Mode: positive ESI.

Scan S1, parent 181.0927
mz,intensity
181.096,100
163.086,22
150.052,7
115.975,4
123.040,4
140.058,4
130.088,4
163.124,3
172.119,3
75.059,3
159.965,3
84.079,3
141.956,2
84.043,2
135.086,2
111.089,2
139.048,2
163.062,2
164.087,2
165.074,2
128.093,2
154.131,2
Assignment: Losses from the precursor: CH2O2 to 135.086. Low-mass fragments fit 84.043 C4H6NO+. Formula: undetermined. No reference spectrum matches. Retention 0.5 min.

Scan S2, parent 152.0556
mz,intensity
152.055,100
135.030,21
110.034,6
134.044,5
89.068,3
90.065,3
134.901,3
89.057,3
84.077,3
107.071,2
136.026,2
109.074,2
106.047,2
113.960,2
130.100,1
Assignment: Composition C4H10NO5+; not identified further. This scan alone may not settle the call. Retention 0.5 min.

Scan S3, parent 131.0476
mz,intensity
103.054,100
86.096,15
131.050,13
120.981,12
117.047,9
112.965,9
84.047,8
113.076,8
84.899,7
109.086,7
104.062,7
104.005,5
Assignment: Low-mass fragments fit 103.054 C8H7+. Formula: undetermined. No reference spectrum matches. Retention 0.7 min.

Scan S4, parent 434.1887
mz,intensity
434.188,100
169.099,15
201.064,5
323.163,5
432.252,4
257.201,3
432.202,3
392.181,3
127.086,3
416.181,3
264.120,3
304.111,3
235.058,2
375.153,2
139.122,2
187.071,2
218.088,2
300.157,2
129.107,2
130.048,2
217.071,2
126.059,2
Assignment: Tentative composition C25H28N3O2S+. This scan alone may not settle the call. Retention 0.5 min.

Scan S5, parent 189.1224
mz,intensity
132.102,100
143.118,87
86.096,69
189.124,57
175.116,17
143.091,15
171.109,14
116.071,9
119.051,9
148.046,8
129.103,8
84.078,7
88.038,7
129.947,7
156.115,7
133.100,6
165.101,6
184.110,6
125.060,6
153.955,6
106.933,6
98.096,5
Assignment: Low-mass fragments fit 88.038 C3H6NO2+, 86.096 C5H12N+. Possible markers: 86.096 (leucine or isoleucine immonium). Formula: undetermined. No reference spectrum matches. Retention 0.9 min.

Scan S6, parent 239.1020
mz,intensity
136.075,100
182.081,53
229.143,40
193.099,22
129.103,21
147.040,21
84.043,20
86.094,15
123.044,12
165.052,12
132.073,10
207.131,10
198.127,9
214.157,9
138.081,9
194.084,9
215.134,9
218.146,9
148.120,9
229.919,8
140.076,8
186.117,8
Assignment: Tentatively Gly-Tyr, NCC(=O)NC(Cc1ccc(O)cc1)C(=O)O or a related isomer (C11H14N2O4, [M+H]+). Retention 0.6 min.

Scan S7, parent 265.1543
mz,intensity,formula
166.085,100,C9H12NO2+ loss of C5H9NO
120.080,83,C8H10N+
100.075,14,C5H10NO+
167.089,10,
121.084,9,
149.058,2,
Assignment: Tentatively 2-(5-aminopentanoylamino)-3-phenylpropanoic acid, NCCCCC(=O)NC(Cc1ccccc1)C(=O)O or a related isomer (C14H20N2O3, [M+H]+). Class: Carboxylic acids and derivatives. Retention 0.6 min.
Chance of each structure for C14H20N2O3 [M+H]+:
  0.24 2-(5-aminopentanoylamino)-3-phenylpropanoic acid, NCCCCC(=O)NC(Cc1ccccc1)C(=O)O
  0.11 2-(4-aminopentanoylamino)-3-phenylpropanoic acid, CC(N)CCC(=O)NC(Cc1ccccc1)C(=O)O
  0.04 2-[(4-amino-2-methylbutanoyl)amino]-3-phenylpropanoic acid, CC(CCN)C(=O)NC(Cc1ccccc1)C(=O)O
  0.61 something else

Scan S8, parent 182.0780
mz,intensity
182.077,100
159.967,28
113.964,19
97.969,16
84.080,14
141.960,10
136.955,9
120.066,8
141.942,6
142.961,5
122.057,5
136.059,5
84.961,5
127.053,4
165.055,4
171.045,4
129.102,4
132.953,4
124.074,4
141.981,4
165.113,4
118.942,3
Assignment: Tentative composition C7H13NNaO3+. This scan alone may not settle the call. Retention 0.7 min.

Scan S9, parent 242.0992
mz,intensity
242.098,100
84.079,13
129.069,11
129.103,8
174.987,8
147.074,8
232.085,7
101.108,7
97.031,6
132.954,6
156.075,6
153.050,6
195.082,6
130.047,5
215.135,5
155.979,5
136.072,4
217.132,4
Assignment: Tentative composition C9H17NNaO5+. This scan alone may not settle the call. Retention 0.8 min.

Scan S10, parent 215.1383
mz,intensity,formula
116.069,100,C5H10NO2+ loss of C5H9NO
215.137,85,C10H19N2O3+ (precursor)
110.070,31,
88.037,18,
86.101,12,
191.031,12,
178.101,10,
157.087,10,
210.955,9,
201.132,9,
137.966,9,
90.055,8,C3H8NO2+
117.103,8,
126.971,8,
157.129,8,
189.005,8,
129.109,8,
189.988,8,
190.985,8,
75.058,7,
98.950,7,
206.093,7,
Assignment: C10H19N2O3+; most likely C10H18N2O3 as [M+H]+. No structure assigned. This scan alone may not settle the call. Retention 0.6 min.

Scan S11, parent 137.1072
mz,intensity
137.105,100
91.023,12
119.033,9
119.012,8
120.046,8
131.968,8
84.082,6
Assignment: Composition C8H13N2+; not identified further. This scan alone may not settle the call. Retention 0.5 min.

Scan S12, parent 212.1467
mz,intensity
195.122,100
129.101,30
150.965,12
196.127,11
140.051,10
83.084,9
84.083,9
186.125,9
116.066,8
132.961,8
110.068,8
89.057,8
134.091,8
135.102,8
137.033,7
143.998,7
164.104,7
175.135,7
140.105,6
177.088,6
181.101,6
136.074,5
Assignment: Low-mass fragments fit 129.101 C6H13N2O+. Formula: undetermined. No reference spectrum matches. Retention 0.8 min.

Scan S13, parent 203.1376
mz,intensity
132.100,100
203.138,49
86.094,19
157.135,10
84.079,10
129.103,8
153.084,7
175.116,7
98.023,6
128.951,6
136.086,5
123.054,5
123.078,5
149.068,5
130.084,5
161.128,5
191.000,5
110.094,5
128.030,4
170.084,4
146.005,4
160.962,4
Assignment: Formula: undetermined. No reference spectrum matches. Retention 0.9 min.

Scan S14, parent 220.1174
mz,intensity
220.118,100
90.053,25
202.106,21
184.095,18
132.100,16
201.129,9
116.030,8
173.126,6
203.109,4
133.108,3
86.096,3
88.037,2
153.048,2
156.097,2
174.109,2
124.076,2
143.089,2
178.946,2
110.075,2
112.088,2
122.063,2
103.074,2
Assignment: Losses from the precursor: H2O to 202.106, 2 H2O to 184.095. Low-mass fragments fit 86.096 C5H12N+. Formula: undetermined. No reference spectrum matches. Retention 0.8 min.

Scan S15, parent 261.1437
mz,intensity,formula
86.096,100,C5H12N+
261.142,59,C11H21N2O5+ (precursor)
148.057,40,
171.112,40,C8H15N2O2+ loss of C3H6O3
185.127,17,C9H17N2O2+ loss of C2H4O3
129.108,16,
84.043,16,C4H6NO+
132.101,15,C6H14NO2+
147.076,14,
87.097,13,
218.147,13,
228.112,11,
185.090,10,C8H13N2O3+ loss of C3H8O2
251.136,10,
252.138,10,
131.057,10,
161.086,10,
172.116,10,
143.113,9,
243.978,9,
147.107,9,
216.101,9,
Assignment: Tentative composition C11H21N2O5+. Class: Carboxylic acids and derivatives. Retention 0.5 min.

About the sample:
Organism or sample type: Homo sapiens
Mass spectrometer: maXis
Study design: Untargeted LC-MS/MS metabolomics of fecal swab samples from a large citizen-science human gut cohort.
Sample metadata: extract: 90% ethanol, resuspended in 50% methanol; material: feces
Data set: AmericanGut3K dataset
Tags: Fecal
